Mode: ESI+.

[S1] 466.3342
DOMINANT, above 70% of base peak: m/z 75.027 [C3H7S+]
MINOR, 10-30%: m/z 92.053 [C3H10NS+],430.314 [C27H44NOS+ (2 H2O lost)]
TRACE, below 10%: m/z 81.070 [C6H9+],159.117 [C12H15+],161.133 [C12H17+],175.148 [C13H19+],321.258 [C24H33+],339.269 [C24H35O+],395.297 [C24H43O2S+ (C3H5NO lost)]
Interpretation: [M+H]+ of C27H47NO3S; a weak lead is CSCCNC(=O)CCC(C)C1CCC2C3CCC4CC(O)CCC4(C)C3CC(O)C12C or something close to it. Likely class: Steroids and steroid derivatives. Estimated probability 0.52. Eluted at 318 s.
Possible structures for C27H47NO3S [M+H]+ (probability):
CSCCNC(=O)CCC(C)C1CCC2C3CCC4CC(O)CCC4(C)C3CC(O)C12C: 0.25
CSCCNC(=O)CCC(C)C1CCC2C3C(O)CC4CC(O)CCC4(C)C3CCC12C: 0.19
not listed: 0.56

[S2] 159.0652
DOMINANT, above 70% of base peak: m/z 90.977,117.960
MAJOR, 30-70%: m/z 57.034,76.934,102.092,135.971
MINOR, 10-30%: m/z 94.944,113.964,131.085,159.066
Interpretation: Best ion formula, uncertain: C7H11O4+. Eluted at 329 s.

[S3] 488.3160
DOMINANT, above 70% of base peak: m/z 488.316 [precursor]
MINOR, 10-30%: m/z 104.107 [C5H14NO+]
TRACE, below 10%: m/z 81.070 [C6H9+],86.097 [C5H12N+],95.086 [C7H11+],109.102 [C8H13+],121.101 [C9H13+],132.102 [C6H14NO2+],133.100 [C10H13+],461.816
Interpretation: [M+Na]+ of C27H47NO3S; a weak lead is CSCCNC(=O)CCC(C)C1CCC2C3CCC4CC(O)CCC4(C)C3CC(O)C12C or something close to it. Likely class: Steroids and steroid derivatives. This ion alone may not settle the call. Estimated probability 0.52. Eluted at 318 s.

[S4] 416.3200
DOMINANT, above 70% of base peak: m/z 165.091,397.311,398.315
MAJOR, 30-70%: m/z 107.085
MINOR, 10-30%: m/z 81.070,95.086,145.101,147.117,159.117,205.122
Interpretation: By mass alone: 159.117 C12H15+, 147.117 C11H15+, 145.101 C11H13+, 107.085 C8H11+, 95.086 C7H11+, 81.070 C6H9+. Eluted at 350 s.

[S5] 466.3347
DOMINANT, above 70% of base peak: m/z 75.027 [C3H7S+],430.314 [C27H44NOS+ (2 H2O lost)]
MINOR, 10-30%: m/z 92.053 [C3H10NS+],215.180 [C16H23+],321.258 [C24H33+],339.269 [C24H35O+]
TRACE, below 10%: m/z 107.086 [C8H11+],174.094 [C8H16NOS+],431.317,448.324 [C27H46NO2S+ (H2O lost)]
Interpretation: [M+H]+ of C27H47NO3S; a weak lead is CSCCNC(=O)CCC(C)C1CCC2C3CCC4CC(O)CCC4(C)C3CC(O)C12C or something close to it. Likely class: Steroids and steroid derivatives. Estimated probability 0.52. Eluted at 356 s.
Possible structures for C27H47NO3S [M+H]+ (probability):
CSCCNC(=O)CCC(C)C1CCC2C3CCC4CC(O)CCC4(C)C3CC(O)C12C: 0.30
CSCCNC(=O)CCC(C)C1CCC2C3C(O)CC4CC(O)CCC4(C)C3CCC12C: 0.19
not listed: 0.51

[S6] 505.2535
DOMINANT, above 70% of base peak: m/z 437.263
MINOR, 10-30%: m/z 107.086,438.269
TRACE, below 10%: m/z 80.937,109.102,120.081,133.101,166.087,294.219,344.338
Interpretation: By mass alone: 166.087 C9H12NO2+, 133.101 C10H13+, 120.081 C8H10N+, 109.102 C8H13+, 107.086 C8H11+. Eluted at 322 s.

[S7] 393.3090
DOMINANT, above 70% of base peak: m/z 393.310 [precursor]
MAJOR, 30-70%: m/z 126.053 [C4H9NNaO2+],290.245 [C17H33NNaO+],335.304 [C19H40N2NaO+ (C2H2O2 lost)]
MINOR, 10-30%: m/z 268.263 [C17H34NO+]
TRACE, below 10%: m/z 60.026,285.923,372.115
Interpretation: [M+Na]+ of C21H42N2O3; probably Myristamidopropyl betaine, CCCCCCCCCCCCCC(=O)NCCC[N+](C)(C)CC(=O)[O-] or a near isomer. Likely class: Carboxylic acids and derivatives. Estimated probability 0.74. Eluted at 332 s.
Possible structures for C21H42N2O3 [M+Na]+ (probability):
Myristamidopropyl betaine, CCCCCCCCCCCCCC(=O)NCCC[N+](C)(C)CC(=O)[O-]: 0.74
not listed: 0.26

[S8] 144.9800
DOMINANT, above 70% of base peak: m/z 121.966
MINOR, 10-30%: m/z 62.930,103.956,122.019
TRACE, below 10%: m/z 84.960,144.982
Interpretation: Reads as inorganic or metal-containing ion. Estimated probability 0.80. Eluted at 331 s.

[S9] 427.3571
DOMINANT, above 70% of base peak: m/z 149.096 [C10H13O+]
MINOR, 10-30%: m/z 81.070 [C6H9+],109.101 [C8H13+],189.128 [C13H17O+]
TRACE, below 10%: m/z 95.086 [C7H11+],107.086 [C8H11+],121.101 [C9H13+],123.117 [C9H15+],175.112 [C12H15O+],203.145
Interpretation: C29H47O2+; most likely C29H46O2 as [M+H]+. No structure assigned. Likely class: Prenol lipids. Estimated probability 0.84. Eluted at 330 s.
Possible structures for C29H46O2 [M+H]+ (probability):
CC(C)=CCCC(C)=CCCC(C)CCCC1(C)CCc2c(C)c(O)c(C)c(C)c2O1: 0.14
CC(=CCCC1(C)CCc2c(C)cc(C)c(C)c2O1)CCC=C(C)CCCC(C)CO (in silico): 0.09
not listed: 0.77

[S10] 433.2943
DOMINANT, above 70% of base peak: m/z 165.091 [C10H13O2+]
MINOR, 10-30%: m/z 81.070 [C6H9+],95.086 [C7H11+],107.086 [C8H11+],123.117 [C9H15+],149.096 [C10H13O+],203.106 [C13H15O2+]
TRACE, below 10%: m/z 91.072,119.086 [C9H11+],205.124
Interpretation: Best ion formula, uncertain: C26H41O5+. Estimated probability 0.74. Eluted at 343 s.

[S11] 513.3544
DOMINANT, above 70% of base peak: m/z 513.357 [precursor]
MINOR, 10-30%: m/z 361.234 [C20H34NaO4+],495.345 [C30H48NaO4+ (H2O lost)]
TRACE, below 10%: m/z 59.079,135.066,191.103,344.940,345.237
Interpretation: Best ion formula, uncertain: C30H50NaO5+. This scan alone may not settle the call. Estimated probability 0.84. Eluted at 351 s.

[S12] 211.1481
DOMINANT, above 70% of base peak: m/z 155.086 [C12H11+ (C4H8 lost)]
MINOR, 10-30%: m/z 128.951,211.148 [precursor]
TRACE, below 10%: m/z 88.953,99.044,146.961,155.106,169.102 [C13H13+ (C3H6 lost)]
Interpretation: The ion is C16H19+. This scan alone may not settle the call. Estimated probability 0.96. Eluted at 354 s.

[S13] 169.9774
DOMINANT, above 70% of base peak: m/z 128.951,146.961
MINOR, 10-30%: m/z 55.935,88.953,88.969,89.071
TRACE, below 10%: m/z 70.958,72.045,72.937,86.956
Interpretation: Reads as inorganic or metal-containing ion. Estimated probability 0.80. Eluted at 331 s.

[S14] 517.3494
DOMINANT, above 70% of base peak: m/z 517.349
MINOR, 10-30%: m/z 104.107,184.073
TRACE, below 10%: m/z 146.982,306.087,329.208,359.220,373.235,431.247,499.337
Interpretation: By mass alone: 104.107 C5H14NO+. Often a marker: 104.107 (choline); isomers are possible. Eluted at 343 s.

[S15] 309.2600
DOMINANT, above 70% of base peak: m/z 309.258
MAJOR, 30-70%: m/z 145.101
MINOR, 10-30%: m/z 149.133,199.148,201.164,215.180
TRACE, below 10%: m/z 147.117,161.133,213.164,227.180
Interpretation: By mass alone: 149.133 C11H17+. Eluted at 324 s.

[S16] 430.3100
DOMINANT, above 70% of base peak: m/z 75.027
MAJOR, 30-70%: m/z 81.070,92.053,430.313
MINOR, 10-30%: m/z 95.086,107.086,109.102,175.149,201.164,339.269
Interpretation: By mass alone: 109.102 C8H13+, 107.086 C8H11+, 95.086 C7H11+, 81.070 C6H9+. Eluted at 319 s.

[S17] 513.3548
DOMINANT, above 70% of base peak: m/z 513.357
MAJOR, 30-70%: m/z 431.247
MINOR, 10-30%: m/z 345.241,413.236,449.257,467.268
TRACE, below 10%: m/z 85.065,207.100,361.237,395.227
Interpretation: Best ion formula, uncertain: C30H50NaO5+. This scan alone may not settle the call. Eluted at 320 s.

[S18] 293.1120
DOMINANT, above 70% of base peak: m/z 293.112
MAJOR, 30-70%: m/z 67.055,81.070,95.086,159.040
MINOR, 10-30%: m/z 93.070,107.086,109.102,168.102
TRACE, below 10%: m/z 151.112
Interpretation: By mass alone: 151.112 C10H15O+, 109.102 C8H13+, 107.086 C8H11+, 95.086 C7H11+, 93.070 C7H9+, 81.070 C6H9+, 67.055 C5H7+. Formula candidates: C14H17N2O5+ (score 0.14, explains 97%). Eluted at 333 s.

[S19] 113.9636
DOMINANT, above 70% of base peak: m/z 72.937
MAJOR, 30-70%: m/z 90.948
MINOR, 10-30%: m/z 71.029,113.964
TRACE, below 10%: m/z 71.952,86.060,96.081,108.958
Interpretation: Probably not a sample metabolite as such: iron adduct ion, FeC2H4NO+. Estimated probability 0.97. Eluted at 342 s.

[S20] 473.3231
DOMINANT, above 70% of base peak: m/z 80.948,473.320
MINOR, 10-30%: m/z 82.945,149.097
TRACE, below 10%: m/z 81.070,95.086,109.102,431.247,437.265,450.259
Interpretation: By mass alone: 109.102 C8H13+, 95.086 C7H11+, 81.070 C6H9+. Eluted at 348 s.

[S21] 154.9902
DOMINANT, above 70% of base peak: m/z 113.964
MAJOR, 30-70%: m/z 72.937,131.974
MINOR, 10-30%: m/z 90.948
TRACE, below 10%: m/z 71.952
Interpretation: Reads as inorganic or metal-containing ion. Estimated probability 0.80. Eluted at 327 s.

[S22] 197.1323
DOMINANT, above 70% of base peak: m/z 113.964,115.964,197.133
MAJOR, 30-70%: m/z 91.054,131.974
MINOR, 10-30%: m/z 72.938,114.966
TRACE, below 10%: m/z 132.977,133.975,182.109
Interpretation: Best ion formula, uncertain: C15H17+. This scan alone may not settle the call. Much of the strong signal is not assigned to this ion. Eluted at 356 s.

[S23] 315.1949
DOMINANT, above 70% of base peak: m/z 315.195 [precursor]
MAJOR, 30-70%: m/z 269.189 [C19H25O+ (CH2O2 lost)]
MINOR, 10-30%: m/z 187.113
TRACE, below 10%: m/z 121.102 [C9H13+],147.081 [C10H11O+],159.118 [C12H15+],161.096 [C11H13O+],171.118 [C13H15+],227.145,251.181
Interpretation: [M+H]+ of C20H26O3; a weak lead is CC(C)c1ccc2c(c1)C(=O)CC1C(C)(C(=O)O)CCCC21C or something close to it. Likely class: Prenol lipids. Estimated probability 0.62. Eluted at 332 s.
Possible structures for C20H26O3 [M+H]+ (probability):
CC(C)c1ccc2c(c1)C(=O)CC1C(C)(C(=O)O)CCCC21C: 0.27
12-Oxograndiflorenic acid, C=C1CC23CCC4C(C)(C(=O)O)CCCC4(C)C2=CC(=O)C1C3: 0.09
CC(C)c1ccc2c(c1)C(=O)CC1C(C)(OC=O)CCCC21C: 0.06
CCc1c(C)ccc2c1C(=O)CC1C(C)(C(=O)O)CCCC21C: 0.05
not listed: 0.53

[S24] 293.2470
DOMINANT, above 70% of base peak: m/z 67.055 [C5H7+],81.070 [C6H9+],95.086 [C7H11+]
MAJOR, 30-70%: m/z 109.101 [C8H13+],123.117 [C9H15+],293.248 [precursor]
MINOR, 10-30%: m/z 69.070 [C5H9+],135.117 [C10H15+],168.102,275.201
Interpretation: A weak lead: FA 18:3 methyl ester, C19H32O2, [M+H]+. Estimated probability 0.58. Eluted at 329 s.

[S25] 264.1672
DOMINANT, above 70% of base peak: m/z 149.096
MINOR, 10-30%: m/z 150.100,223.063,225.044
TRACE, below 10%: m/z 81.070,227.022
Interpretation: Best ion formula, uncertain: C16H23O3+. The selected precursor is its M+1 isotope peak. Estimated probability 0.55. Eluted at 353 s.

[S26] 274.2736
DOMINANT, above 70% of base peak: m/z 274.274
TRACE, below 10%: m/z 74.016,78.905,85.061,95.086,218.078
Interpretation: Best ion formula, uncertain: C16H36NO2+. Eluted at 339 s.

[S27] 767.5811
DOMINANT, above 70% of base peak: m/z 357.279 [C24H37O2+]
MINOR, 10-30%: m/z 135.117 [C10H15+],215.180 [C16H23+],339.269 [C24H35O+],358.283
TRACE, below 10%: m/z 81.070 [C6H9+],95.086 [C7H11+],147.117 [C11H15+],149.133 [C11H17+],161.133 [C12H17+]
Interpretation: [M+H]+ of C48H78O7; a weak lead is CC(CCC(=O)OC1CCC2(C)C(CCC3C2CC(O)C2(C)C(C(C)CCC(=O)O)CCC32)C1)C1CCC2C3CCC4CC(O)CCC4(C)C3CC(O)C12C or something close to it. Likely class: Steroids and steroid derivatives. Estimated probability 0.51. Eluted at 346 s.

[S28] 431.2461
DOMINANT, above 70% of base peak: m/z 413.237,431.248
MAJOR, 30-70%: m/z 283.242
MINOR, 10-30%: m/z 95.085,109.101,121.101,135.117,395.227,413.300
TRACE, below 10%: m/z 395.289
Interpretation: Mass differences fit H2O to 413.237. By mass alone: 135.117 C10H15+, 121.101 C9H13+, 109.101 C8H13+, 95.085 C7H11+. Formula candidates: C22H39O6S+ (score 0.42, explains 86%); C25H36ClN2O2+ (score 0.14, explains 81%). Eluted at 344 s.

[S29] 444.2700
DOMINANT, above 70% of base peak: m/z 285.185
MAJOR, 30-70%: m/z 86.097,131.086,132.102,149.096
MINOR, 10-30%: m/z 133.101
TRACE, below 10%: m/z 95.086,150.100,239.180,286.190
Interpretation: By mass alone: 149.096 C10H13O+, 133.101 C10H13+, 132.102 C6H14NO2+, 131.086 C10H11+, 95.086 C7H11+, 86.097 C5H12N+. Often a marker: 86.097 (leucine or isoleucine immonium); isomers are possible. Formula candidates: C21H38N3O7+ (score 0.36, explains 92%). Eluted at 324 s.

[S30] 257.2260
DOMINANT, above 70% of base peak: m/z 257.227 [precursor]
MINOR, 10-30%: m/z 95.086 [C7H11+],140.068
TRACE, below 10%: m/z 81.070 [C6H9+],109.101 [C8H13+],149.132 [C11H17+],161.133 [C12H17+ (C7H12 lost)],175.148 [C13H19+ (C6H10 lost)],187.148 [C14H19+ (C5H10 lost)],201.164 [C15H21+ (C4H8 lost)]
Interpretation: The ion is C19H29+. Estimated probability 1.00. Eluted at 352 s.
Possible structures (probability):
Androstane-3,17-diol, CC12CCC3C(CCC4CC(O)CCC43C)C1CCC2O as [M+H-2H2O]+: 0.30
Androstenol, CC12C=CCC1C1CCC3CC(O)CCC3(C)C1CC2 as [M+H-H2O]+: 0.11
CC12CCCC=C1CCC1C2CCC2(C)C(O)CCC12 as [M+H-H2O]+: 0.09
CC12CCCCC1=CCC1C2=CCC2(C)CCCC12 as [M+H]+: 0.04
not listed: 0.46

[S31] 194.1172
DOMINANT, above 70% of base peak: m/z 194.118 [precursor]
MAJOR, 30-70%: m/z 135.044 [C8H7O2+ (C3H9N lost)]
MINOR, 10-30%: m/z 58.066 [C3H8N+],71.952,130.989
TRACE, below 10%: m/z 111.968,112.967,112.979,129.979,135.117 [C10H15+ (CHNO2 lost)]
Interpretation: C11H16NO2+; most likely C11H16NO2 as [M]+. No structure assigned. Estimated probability 0.81. Eluted at 348 s.
Possible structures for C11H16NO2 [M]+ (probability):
(4-carboxyphenyl)methyl-trimethylazanium, C[N+](C)(C)Cc1ccc(C(=O)O)cc1: 0.48
(3-carboxyphenyl)methyl-trimethylazanium, C[N+](C)(C)Cc1cccc(C(=O)O)c1: 0.03
not listed: 0.49

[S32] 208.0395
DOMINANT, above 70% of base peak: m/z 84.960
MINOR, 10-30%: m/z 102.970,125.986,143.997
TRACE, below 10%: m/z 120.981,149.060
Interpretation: Probably not a sample metabolite as such: calcium adduct ion, CaC7H10N3O2+. Estimated probability 0.80. Eluted at 340 s.

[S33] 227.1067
DOMINANT, above 70% of base peak: m/z 227.107 [precursor]
MAJOR, 30-70%: m/z 117.070 [C9H9+],149.060 [C9H9O2+ (C6H6 lost)]
MINOR, 10-30%: m/z 90.977,91.054 [C7H7+],121.065 [C8H9O+]
TRACE, below 10%: m/z 129.070 [C10H9+ (C5H6O2 lost)],135.044 [C8H7O2+ (C7H8 lost)],143.086 [C11H11+ (C4H4O2 lost)],167.086 [C13H11+ (C2H4O2 lost)]
Interpretation: [M+H]+ of C15H14O2; a weak lead is Pinosylvin methyl ether, COc1cc(O)cc(C=Cc2ccccc2)c1 or something close to it. Likely class: Stilbenes. Estimated probability 0.51. Eluted at 331 s.
Possible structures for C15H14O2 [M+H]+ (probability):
Pinosylvin methyl ether, COc1cc(O)cc(C=Cc2ccccc2)c1: 0.38
C=C1C(OC)=CC(=O)C1C=Cc1ccccc1: 0.04
5-methoxy-2-[(E)-2-phenylethenyl]phenol, COc1ccc(C=Cc2ccccc2)c(O)c1: 0.03
not listed: 0.55

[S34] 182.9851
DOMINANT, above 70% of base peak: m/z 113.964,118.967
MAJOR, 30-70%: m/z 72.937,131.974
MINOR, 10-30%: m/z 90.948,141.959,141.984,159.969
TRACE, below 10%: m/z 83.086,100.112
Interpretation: Reads as inorganic or metal-containing ion. Estimated probability 0.80. Eluted at 328 s.

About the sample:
Organism or sample type: Rattus norvegicus
Acquired on: Q Exactive
Preparation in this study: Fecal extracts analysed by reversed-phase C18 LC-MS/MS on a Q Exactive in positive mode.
Setting: normal light-dark cycle
Treatment: control diet
Material: feces
Project: ONR Primary - Rat - fecal
